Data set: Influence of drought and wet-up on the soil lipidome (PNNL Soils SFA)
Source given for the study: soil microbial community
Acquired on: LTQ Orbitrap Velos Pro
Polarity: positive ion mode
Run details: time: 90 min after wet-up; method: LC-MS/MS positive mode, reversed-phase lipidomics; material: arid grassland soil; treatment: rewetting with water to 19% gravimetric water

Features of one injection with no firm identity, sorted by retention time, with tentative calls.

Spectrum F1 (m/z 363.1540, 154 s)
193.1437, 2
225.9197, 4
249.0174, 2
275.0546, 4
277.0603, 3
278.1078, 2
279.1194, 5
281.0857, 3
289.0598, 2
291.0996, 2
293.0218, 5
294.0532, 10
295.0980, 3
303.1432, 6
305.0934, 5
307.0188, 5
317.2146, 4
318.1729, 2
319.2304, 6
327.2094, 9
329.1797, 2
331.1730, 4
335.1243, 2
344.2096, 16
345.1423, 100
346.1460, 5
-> Best ion formula, uncertain: C18H23N2O6+.
Peaks:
  m/z 275.0546 C14H11O6+ loss of C4H12N2
  m/z 345.1423 C18H21N2O5+ loss of H2O

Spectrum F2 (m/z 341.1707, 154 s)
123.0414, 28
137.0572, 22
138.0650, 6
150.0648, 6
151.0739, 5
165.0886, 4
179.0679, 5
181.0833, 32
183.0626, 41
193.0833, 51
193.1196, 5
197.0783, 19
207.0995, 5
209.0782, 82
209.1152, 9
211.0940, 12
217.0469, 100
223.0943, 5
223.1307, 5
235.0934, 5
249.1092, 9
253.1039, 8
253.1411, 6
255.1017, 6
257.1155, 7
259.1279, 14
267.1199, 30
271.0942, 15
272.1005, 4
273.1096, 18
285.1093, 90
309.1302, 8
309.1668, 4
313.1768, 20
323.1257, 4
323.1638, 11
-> Best ion formula, uncertain: C19H26NaO4+. This ion alone may not settle the call.
Peaks:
  m/z 123.0414 C5H8NaO2+
  m/z 137.0572 C6H10NaO2+
  m/z 165.0886 C8H14NaO2+ loss of C11H12O2
  m/z 179.0679 C8H12NaO3+ loss of C11H14O
  m/z 181.0833 C8H14NaO3+ loss of C11H12O
  m/z 183.0626 C7H12NaO4+ loss of C12H14
  m/z 193.0833 C9H14NaO3+ loss of C10H12O
  m/z 193.1196 C10H18NaO2+ loss of C9H8O2
  m/z 197.0783 C8H14NaO4+ loss of C11H12
  m/z 207.0995 C10H16NaO3+ loss of C9H10O
  m/z 209.0782 C9H14NaO4+ loss of C10H12
  m/z 211.0940 C9H16NaO4+ loss of C10H10
  m/z 217.0469 C10H10NaO4+ loss of C9H16
  m/z 223.0943 C10H16NaO4+ loss of C9H10
  m/z 223.1307 C11H20NaO3+ loss of C8H6O
  m/z 235.0934 C11H16NaO4+ loss of C8H10
  m/z 249.1092 C12H18NaO4+ loss of C7H8
  m/z 253.1411 C12H22NaO4+ loss of C7H4
  m/z 257.1155 C16H17O3+ loss of C3H9NaO
  m/z 271.0942 C14H16NaO4+ loss of C5H10
  m/z 273.1096 C14H18NaO4+ loss of C5H8
  m/z 285.1093 C15H18NaO4+ loss of C4H8
  m/z 313.1768 C18H26NaO3+ loss of CO

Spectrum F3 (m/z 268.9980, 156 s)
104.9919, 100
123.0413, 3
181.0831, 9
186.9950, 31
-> Likely salt cluster ion: C6H9O6Na4+. A better scan would help confirm this.

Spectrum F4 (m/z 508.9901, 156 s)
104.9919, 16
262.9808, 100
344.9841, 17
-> Likely inorganic or metal-containing ion.

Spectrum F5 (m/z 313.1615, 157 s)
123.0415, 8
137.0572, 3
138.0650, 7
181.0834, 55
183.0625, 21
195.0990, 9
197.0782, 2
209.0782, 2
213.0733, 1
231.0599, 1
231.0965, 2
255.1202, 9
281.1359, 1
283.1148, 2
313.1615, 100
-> Likely formula C14H26O6 ([M+Na]+, ion C14H26NaO6+).
Peaks:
  m/z 123.0415 C5H8NaO2+ loss of C9H18O4
  m/z 137.0572 C6H10NaO2+ loss of C8H16O4
  m/z 181.0834 C8H14NaO3+ loss of C6H12O3
  m/z 183.0625 C7H12NaO4+ loss of C7H14O2
  m/z 195.0990 C9H16NaO3+ loss of C5H10O3
  m/z 255.1202 C11H20NaO5+ loss of C3H6O
  m/z 313.1615 C14H26NaO6+ (precursor)

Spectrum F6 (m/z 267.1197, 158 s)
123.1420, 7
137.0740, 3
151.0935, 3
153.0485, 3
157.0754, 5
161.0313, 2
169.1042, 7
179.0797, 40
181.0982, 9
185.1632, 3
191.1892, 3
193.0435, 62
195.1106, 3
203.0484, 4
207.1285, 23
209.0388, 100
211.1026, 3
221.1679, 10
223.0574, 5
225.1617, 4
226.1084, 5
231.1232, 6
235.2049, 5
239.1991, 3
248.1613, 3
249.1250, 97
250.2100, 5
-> Best ion formula, uncertain: C12H20NaO5+. A better scan would help confirm this. Some main peaks are unassigned, so the spectrum may be mixed.

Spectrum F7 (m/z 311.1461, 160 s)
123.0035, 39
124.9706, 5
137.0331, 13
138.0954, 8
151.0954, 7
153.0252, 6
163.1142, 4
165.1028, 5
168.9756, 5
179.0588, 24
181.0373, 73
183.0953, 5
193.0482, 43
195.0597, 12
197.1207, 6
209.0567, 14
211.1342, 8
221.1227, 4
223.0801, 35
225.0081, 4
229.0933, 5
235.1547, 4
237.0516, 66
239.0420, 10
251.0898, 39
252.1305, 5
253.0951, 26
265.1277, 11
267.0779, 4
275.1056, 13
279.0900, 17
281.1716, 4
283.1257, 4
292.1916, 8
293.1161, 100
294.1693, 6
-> Best ion formula, uncertain: C14H24NaO6+. A better scan would help confirm this. Some main peaks are unassigned, so the spectrum may be mixed.

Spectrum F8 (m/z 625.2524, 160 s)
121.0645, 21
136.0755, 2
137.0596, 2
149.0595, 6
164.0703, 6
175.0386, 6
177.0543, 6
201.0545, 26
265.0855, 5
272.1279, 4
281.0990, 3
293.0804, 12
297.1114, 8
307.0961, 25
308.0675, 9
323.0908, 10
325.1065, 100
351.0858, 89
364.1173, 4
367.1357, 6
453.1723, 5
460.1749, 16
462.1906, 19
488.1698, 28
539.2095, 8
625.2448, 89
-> Fragments with one fitting formula: 121.0645 C8H9O+. Formula candidates: C36H37N2O8+ (score 0.21, explains 97%). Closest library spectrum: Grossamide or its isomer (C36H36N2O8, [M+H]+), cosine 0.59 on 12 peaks; too weak to name it.

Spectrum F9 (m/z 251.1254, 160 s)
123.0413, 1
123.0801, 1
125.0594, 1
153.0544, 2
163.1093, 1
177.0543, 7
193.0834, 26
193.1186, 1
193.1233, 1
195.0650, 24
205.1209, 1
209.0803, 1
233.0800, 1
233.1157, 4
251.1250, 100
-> Losses from the precursor: H2O to 233.1157.

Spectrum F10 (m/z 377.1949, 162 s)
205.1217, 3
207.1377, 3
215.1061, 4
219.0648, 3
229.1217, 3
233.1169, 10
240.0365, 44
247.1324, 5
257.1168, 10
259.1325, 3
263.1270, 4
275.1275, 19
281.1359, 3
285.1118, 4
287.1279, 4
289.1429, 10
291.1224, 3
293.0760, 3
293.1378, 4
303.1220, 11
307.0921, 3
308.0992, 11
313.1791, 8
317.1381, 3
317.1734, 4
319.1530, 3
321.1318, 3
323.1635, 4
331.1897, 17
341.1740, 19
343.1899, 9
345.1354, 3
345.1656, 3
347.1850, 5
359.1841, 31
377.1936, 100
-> Likely formula C21H28O6 ([M+H]+, ion C21H29O6+).
Peaks:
  m/z 205.1217 C13H17O2+ loss of C8H12O4
  m/z 207.1377 C13H19O2+ loss of C8H10O4
  m/z 215.1061 C14H15O2+ loss of C7H14O4
  m/z 219.0648 C12H11O4+ loss of C9H18O2
  m/z 229.1217 C15H17O2+ loss of C6H12O4
  m/z 233.1169 C14H17O3+ loss of C7H12O3
  m/z 247.1324 C15H19O3+ loss of C6H10O3
  m/z 257.1168 C16H17O3+ loss of C5H12O3
  m/z 259.1325 C16H19O3+ loss of C5H10O3
  m/z 263.1270 C15H19O4+ loss of C6H10O2
  m/z 275.1275 C16H19O4+ loss of C5H10O2
  m/z 287.1279 C17H19O4+ loss of C4H10O2
  m/z 289.1429 C17H21O4+ loss of C4H8O2
  m/z 291.1224 C16H19O5+ loss of C5H10O
  m/z 293.1378 C16H21O5+ loss of C5H8O
  m/z 303.1220 C17H19O5+ loss of C4H10O
  m/z 313.1791 C20H25O3+ loss of CH2O2 + H2O
  m/z 317.1381 C18H21O5+ loss of C3H8O
  m/z 317.1734 C19H25O4+ loss of C2H4O2
  m/z 319.1530 C18H23O5+ loss of C3H6O
  m/z 321.1318 C17H21O6+ loss of C4H8
  m/z 323.1635 C21H23O3+ loss of 3 H2O
  m/z 331.1897 C20H27O4+ loss of CH2O2
  m/z 341.1740 C21H25O4+ loss of 2 H2O
  m/z 347.1850 C20H27O5+ loss of CH2O
  m/z 359.1841 C21H27O5+ loss of H2O
  m/z 377.1936 C21H29O6+ (precursor)

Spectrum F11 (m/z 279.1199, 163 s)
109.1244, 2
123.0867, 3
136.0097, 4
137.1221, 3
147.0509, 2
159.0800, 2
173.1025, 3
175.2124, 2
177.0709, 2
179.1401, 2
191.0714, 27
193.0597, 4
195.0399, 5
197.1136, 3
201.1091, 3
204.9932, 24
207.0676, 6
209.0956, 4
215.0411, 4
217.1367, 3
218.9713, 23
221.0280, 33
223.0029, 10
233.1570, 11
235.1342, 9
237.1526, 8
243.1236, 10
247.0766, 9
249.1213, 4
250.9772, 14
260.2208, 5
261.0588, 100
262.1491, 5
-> Best ion formula, uncertain: C13H20NaO5+. A better scan would help confirm this. Some main peaks are unassigned, so the spectrum may be mixed.

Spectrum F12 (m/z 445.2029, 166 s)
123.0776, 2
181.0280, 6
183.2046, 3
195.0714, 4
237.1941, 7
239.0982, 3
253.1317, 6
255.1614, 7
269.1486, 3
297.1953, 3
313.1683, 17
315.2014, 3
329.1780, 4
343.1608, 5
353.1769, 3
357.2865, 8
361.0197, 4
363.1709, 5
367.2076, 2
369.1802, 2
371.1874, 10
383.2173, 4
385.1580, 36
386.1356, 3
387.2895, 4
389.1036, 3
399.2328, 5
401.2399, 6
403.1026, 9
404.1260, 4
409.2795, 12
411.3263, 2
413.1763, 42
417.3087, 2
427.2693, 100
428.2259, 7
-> Ion formula C19H34NaO10+; adduct and structure open. A better scan would help confirm this. Some main peaks are unassigned, so the spectrum may be mixed.

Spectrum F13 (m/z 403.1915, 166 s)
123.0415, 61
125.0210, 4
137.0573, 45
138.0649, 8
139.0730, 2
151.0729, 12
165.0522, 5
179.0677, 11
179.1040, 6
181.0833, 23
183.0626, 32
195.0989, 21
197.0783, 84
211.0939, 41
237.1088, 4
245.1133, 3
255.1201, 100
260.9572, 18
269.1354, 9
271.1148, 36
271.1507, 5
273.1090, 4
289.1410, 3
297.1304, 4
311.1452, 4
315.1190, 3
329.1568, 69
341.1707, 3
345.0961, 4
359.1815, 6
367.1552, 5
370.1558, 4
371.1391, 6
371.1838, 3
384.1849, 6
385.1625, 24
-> Likely formula C17H32O9 ([M+Na]+, ion C17H32NaO9+).
Peaks:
  m/z 123.0415 C5H8NaO2+
  m/z 137.0573 C6H10NaO2+
  m/z 151.0729 C7H12NaO2+
  m/z 165.0522 C7H10NaO3+
  m/z 179.0677 C8H12NaO3+
  m/z 179.1040 C9H16NaO2+
  m/z 181.0833 C8H14NaO3+
  m/z 183.0626 C7H12NaO4+
  m/z 195.0989 C9H16NaO3+
  m/z 197.0783 C8H14NaO4+
  m/z 211.0939 C9H16NaO4+ loss of C8H16O5
  m/z 237.1088 C11H18NaO4+ loss of C6H14O5
  m/z 255.1201 C11H20NaO5+ loss of C6H12O4
  m/z 269.1354 C12H22NaO5+ loss of C5H10O4
  m/z 271.1148 C11H20NaO6+ loss of C6H12O3
  m/z 271.1507 C12H24NaO5+ loss of C5H8O4
  m/z 297.1304 C13H22NaO6+ loss of C4H10O3
  m/z 329.1568 C14H26NaO7+ loss of C3H6O2

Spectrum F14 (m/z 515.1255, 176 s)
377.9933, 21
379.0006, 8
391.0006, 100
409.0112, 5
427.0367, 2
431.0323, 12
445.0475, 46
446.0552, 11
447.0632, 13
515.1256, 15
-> Losses from the precursor: C5H8 to 447.0632. Formula candidates: C22H24N2NaO11+ (score 0.57, explains 90%); C28H23N2O6S+ (score 0.10, explains 87%). The first would be C22H24N2O11 as [M+Na]+. If C22H24N2NaO11+: main product ions: 447.0632 C17H16N2NaO11+, 445.0475 C17H14N2NaO11+, 431.0323 C16H12N2NaO11+, 391.0006 C13H8N2NaO11+, 379.0006 C12H8N2NaO11+.

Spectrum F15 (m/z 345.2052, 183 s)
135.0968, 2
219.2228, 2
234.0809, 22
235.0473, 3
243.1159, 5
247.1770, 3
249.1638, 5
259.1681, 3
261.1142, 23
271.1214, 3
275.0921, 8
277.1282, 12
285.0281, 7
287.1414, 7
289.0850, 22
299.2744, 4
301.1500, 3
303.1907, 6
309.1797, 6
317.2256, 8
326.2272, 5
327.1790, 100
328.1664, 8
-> Ion formula C21H29O4+; adduct and structure open. A better scan would help confirm this. Some main peaks are unassigned, so the spectrum may be mixed.

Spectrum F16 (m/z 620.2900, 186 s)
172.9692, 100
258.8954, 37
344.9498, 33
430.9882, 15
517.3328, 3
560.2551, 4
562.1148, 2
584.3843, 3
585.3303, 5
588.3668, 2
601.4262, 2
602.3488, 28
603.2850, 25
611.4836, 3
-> Best ion formula, uncertain: C28H46NO14+. A better scan would help confirm this. Some main peaks are unassigned, so the spectrum may be mixed.
